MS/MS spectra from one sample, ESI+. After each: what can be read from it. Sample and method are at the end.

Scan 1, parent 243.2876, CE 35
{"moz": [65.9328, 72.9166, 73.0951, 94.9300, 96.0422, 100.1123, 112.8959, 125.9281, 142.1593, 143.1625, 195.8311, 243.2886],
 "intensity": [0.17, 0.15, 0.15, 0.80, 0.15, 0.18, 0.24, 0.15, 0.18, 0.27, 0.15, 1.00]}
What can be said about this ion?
Composition C16H36N+; not identified further. What was isolated is the M+1 isotope of that ion. The spectrum may be mixed. Retention 20.5 min.

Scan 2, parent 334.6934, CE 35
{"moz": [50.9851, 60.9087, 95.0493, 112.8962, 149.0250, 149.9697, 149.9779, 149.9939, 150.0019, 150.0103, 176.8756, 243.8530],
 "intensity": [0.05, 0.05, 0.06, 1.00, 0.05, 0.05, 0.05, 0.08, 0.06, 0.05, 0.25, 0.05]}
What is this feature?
Reads as inorganic or metal-containing ion. Estimated probability 0.80. Retention 20.5 min.

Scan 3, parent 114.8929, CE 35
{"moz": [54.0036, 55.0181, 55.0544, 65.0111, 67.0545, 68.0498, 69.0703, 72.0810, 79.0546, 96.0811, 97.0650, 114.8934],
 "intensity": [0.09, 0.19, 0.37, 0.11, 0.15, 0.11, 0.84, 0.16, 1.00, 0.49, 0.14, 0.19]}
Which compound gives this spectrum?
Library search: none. Formula: undetermined. Retention 20.5 min.

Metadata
Organism or sample type: Vibrio cholerae
Acquired on: Thermo Fusion Orbitrap
Sample metadata: strain: N16961 background; method: hilic pos; material: bacterial cells
Data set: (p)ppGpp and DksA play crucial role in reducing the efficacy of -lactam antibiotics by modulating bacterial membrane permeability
